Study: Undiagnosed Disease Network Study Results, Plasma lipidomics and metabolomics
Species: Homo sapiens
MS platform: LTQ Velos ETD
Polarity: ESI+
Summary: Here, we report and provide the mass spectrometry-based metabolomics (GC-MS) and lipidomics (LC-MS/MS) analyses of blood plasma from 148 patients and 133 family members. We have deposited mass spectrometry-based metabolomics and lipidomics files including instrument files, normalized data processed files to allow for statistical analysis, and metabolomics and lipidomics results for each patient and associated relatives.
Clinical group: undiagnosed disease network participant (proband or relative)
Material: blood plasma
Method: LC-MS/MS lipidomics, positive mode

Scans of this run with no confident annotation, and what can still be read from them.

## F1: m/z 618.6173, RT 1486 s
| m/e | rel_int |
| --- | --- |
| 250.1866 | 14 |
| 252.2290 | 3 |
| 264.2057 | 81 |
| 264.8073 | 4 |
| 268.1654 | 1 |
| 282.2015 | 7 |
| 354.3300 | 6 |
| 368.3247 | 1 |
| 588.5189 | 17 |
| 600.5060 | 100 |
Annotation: Composition C41H80NO2+; not identified further. A better scan would help confirm this. Much of the strong signal is not assigned to this ion.

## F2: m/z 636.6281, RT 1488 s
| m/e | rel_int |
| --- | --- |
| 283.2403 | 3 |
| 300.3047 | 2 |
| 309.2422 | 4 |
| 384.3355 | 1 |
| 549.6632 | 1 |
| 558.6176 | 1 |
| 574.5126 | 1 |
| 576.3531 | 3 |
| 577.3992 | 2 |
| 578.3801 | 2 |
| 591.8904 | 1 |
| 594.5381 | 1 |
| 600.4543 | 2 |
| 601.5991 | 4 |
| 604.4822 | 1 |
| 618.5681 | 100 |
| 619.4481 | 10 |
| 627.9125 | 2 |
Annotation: Ion formula probably C41H82NO3+. A better scan would help confirm this. Much of the strong signal is not assigned to this ion.

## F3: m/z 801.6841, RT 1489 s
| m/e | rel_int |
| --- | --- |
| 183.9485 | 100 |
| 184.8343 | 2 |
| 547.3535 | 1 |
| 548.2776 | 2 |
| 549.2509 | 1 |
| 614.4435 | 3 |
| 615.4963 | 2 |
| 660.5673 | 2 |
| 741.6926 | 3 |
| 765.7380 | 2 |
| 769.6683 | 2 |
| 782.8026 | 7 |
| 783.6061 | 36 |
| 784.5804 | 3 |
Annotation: Ion formula probably C46H94N2O6P+. A better scan would help confirm this. Much of the strong signal is not assigned to this ion.

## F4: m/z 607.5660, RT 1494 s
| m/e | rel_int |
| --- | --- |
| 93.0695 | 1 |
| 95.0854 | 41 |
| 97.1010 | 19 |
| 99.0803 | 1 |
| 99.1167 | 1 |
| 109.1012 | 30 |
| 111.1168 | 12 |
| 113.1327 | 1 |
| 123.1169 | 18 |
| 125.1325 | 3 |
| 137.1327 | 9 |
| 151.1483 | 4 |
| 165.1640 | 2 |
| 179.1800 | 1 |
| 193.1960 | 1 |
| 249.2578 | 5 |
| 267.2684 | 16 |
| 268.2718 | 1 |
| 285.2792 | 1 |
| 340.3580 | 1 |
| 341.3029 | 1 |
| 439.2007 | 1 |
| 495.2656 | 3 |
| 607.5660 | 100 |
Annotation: Composition C39H75O4+; not identified further. Estimated probability 1.00.
Peaks:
95.0854: C7H11+
97.1010: C7H13+
109.1012: C8H13+
111.1168: C8H15+
123.1169: C9H15+
125.1325: C9H17+
137.1327: C10H17+
151.1483: C11H19+
165.1640: C12H21+
249.2578: C18H33+
267.2684: C18H35O+
607.5660: precursor

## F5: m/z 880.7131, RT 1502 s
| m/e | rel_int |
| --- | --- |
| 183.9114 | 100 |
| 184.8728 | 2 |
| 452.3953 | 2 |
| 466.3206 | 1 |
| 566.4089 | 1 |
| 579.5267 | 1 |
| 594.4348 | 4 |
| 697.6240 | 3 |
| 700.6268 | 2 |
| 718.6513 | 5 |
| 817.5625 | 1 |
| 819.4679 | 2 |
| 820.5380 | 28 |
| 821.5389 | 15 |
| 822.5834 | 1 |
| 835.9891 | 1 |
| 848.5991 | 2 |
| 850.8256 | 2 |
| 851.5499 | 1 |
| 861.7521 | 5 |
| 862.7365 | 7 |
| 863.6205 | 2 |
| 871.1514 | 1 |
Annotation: Ion formula probably C52H99NO7P+. A better scan would help confirm this. Much of the strong signal is not assigned to this ion.

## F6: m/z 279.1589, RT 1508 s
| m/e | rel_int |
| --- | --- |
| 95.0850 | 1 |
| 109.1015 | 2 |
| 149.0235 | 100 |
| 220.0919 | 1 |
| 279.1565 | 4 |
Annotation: [M+H]+ of C16H22O4; a weak lead is Dibutyl phthalate, CCCCOC(=O)c1ccccc1C(=O)OCCCC or something close to it. Estimated probability 0.52.
Chance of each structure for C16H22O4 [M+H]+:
52% Dibutyl phthalate, CCCCOC(=O)c1ccccc1C(=O)OCCCC
7% Diisobutyl phthalate, CC(C)COC(=O)c1ccccc1C(=O)OCC(C)C
5% MEHP, CCCCC(CC)COC(=O)c1ccccc1C(=O)O
36% not listed
Peaks:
149.0235: C8H5O3+
279.1565: precursor

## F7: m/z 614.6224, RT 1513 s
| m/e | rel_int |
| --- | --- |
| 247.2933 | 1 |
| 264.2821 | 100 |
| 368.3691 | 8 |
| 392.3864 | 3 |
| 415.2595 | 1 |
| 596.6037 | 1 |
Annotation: Ion formula probably C42H80NO+. This ion alone may not settle the call. Estimated probability 0.63.

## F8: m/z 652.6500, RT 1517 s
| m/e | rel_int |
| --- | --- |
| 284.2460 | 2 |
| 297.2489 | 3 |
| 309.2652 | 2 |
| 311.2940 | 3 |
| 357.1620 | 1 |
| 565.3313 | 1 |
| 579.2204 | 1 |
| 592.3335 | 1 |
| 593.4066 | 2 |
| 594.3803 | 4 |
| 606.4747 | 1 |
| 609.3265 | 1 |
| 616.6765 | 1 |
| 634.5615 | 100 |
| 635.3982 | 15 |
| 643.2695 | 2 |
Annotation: Ion formula probably C42H84NO3+. The selected precursor is its M+2 isotope peak.

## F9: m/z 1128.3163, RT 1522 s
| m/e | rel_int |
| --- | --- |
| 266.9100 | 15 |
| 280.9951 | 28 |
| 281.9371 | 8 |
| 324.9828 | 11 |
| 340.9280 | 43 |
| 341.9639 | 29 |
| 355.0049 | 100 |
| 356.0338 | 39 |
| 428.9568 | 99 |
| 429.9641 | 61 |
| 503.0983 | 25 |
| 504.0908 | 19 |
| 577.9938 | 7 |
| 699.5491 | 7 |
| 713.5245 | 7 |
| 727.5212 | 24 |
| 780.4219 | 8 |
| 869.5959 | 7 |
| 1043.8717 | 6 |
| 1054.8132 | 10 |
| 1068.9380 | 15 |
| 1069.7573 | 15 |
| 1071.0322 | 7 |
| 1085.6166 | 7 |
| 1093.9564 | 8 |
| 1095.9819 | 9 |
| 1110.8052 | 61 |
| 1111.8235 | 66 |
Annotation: Likely siloxane background ion. A better scan would help confirm this. Estimated probability 0.93.

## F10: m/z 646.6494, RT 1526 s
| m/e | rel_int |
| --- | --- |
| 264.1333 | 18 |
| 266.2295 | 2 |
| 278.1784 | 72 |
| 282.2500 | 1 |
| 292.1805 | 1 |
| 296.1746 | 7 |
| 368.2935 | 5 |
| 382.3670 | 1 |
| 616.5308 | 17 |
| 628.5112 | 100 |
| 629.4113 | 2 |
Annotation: Composition C43H84NO2+; not identified further. A better scan would help confirm this. Much of the strong signal is not assigned to this ion.

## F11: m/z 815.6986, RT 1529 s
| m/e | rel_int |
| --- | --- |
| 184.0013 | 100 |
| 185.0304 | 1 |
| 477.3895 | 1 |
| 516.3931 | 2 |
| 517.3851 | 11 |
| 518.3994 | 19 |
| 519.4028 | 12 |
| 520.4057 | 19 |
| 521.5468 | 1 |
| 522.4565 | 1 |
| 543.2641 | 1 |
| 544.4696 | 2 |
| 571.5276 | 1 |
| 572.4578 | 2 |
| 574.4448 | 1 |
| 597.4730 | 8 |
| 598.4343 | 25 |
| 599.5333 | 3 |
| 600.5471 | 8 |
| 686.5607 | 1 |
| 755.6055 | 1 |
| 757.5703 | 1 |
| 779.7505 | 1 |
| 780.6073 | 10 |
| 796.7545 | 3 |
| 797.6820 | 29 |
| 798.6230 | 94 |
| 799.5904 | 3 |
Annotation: Tentatively the lipid SM 42:1;O2 (C47H95N2O6P, [M+H]+).

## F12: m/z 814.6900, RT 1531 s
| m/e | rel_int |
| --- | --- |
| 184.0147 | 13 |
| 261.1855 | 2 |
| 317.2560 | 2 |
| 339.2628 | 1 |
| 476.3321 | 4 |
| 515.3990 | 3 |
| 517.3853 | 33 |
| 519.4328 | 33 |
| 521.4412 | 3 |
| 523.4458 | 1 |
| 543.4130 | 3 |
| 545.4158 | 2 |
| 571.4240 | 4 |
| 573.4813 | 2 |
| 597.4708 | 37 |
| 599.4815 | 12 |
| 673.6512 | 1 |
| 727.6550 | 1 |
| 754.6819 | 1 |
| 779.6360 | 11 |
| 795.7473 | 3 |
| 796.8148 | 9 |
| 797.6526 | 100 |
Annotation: Composition C51H92NO6+; not identified further. A better scan would help confirm this.

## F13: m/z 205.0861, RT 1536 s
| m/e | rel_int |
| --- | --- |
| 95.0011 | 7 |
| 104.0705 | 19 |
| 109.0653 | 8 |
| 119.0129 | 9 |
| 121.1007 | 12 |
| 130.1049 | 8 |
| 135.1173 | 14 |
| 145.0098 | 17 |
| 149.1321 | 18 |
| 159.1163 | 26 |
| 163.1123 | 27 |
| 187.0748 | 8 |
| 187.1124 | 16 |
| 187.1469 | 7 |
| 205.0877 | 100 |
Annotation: Ion formula probably C12H13O3+. A better scan would help confirm this.

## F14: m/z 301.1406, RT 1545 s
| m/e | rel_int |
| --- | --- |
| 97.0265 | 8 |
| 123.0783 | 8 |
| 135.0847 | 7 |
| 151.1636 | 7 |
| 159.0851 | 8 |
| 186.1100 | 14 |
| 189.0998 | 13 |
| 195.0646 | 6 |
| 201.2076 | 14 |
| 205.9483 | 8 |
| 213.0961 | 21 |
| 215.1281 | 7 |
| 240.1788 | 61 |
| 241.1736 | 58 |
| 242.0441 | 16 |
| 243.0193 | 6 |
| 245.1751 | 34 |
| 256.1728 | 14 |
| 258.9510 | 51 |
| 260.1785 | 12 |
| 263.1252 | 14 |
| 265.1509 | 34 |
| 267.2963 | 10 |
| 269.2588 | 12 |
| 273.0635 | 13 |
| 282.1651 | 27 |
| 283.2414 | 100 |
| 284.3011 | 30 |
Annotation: Ion formula probably C16H22NaO4+. A better scan would help confirm this. Much of the strong signal is not assigned to this ion.

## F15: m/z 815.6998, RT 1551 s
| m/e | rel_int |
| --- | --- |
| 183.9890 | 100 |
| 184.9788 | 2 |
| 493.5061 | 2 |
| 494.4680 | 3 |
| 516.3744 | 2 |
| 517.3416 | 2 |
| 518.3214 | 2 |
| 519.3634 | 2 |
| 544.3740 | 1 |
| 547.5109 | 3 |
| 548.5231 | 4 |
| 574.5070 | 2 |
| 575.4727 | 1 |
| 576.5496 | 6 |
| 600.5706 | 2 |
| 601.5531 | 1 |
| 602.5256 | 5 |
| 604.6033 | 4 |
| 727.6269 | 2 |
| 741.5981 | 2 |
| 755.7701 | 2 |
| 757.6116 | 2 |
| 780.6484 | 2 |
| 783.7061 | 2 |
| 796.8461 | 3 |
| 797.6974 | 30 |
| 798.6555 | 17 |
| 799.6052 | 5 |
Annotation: Ion formula probably C47H96N2O6P+. Estimated probability 0.79.
Peaks:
576.5496: C34H75NO3P+
602.5256: C35H73NO4P+

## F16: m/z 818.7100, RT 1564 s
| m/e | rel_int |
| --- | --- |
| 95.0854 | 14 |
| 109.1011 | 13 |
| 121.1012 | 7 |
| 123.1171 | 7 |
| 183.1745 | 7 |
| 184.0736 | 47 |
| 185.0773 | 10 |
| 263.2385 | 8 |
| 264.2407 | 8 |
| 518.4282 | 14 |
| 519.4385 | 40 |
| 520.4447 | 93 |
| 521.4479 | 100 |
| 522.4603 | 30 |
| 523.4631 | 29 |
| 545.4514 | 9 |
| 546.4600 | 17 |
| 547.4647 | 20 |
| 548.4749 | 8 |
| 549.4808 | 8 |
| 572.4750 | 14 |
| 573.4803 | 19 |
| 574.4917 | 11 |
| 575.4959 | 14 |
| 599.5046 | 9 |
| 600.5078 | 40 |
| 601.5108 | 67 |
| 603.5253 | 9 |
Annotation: By mass alone: 123.1171 C9H15+, 121.1012 C9H13+, 109.1011 C8H13+, 95.0854 C7H11+.

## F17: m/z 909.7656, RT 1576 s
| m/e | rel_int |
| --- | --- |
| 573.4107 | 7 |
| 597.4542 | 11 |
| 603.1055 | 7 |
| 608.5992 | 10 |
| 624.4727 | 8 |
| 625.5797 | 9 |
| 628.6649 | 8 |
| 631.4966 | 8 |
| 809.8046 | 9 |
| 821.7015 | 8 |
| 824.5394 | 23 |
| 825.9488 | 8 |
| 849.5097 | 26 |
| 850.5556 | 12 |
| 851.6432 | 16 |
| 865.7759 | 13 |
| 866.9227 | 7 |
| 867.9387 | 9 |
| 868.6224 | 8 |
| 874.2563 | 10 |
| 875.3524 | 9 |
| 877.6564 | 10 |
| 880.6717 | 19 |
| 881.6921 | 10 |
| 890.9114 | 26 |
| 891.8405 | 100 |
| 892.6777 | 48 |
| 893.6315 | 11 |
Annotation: Ion formula probably C57H101N2O6+. This ion alone may not settle the call.

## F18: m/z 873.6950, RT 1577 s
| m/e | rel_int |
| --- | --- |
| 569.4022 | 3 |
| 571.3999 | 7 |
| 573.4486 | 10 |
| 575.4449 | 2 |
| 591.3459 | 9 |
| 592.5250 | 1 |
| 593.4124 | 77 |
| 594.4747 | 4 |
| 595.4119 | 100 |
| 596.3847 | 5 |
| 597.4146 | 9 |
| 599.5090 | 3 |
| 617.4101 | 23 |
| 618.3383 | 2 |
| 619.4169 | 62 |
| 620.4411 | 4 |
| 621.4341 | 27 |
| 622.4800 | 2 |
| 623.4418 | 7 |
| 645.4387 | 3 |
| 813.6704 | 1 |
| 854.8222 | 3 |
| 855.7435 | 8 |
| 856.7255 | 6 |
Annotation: Composition C55H94NaO6+; not identified further. A better scan would help confirm this.

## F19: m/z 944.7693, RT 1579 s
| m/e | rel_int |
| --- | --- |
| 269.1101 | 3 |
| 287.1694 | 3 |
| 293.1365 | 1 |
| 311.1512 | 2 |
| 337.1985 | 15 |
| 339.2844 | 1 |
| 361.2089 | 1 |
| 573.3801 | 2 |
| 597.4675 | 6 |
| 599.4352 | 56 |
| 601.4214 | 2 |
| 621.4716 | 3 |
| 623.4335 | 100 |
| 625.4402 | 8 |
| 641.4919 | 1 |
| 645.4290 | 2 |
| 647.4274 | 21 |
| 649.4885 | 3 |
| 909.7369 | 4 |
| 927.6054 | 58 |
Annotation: Ion formula probably C61H102NO6+. A better scan would help confirm this. Estimated probability 0.85.
Peaks:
597.4675: C42H61O2+
599.4352: C40H57NO3+•
623.4335: C39H59O6+
909.7369: C61H97O5+ (H2O + NH3 lost)
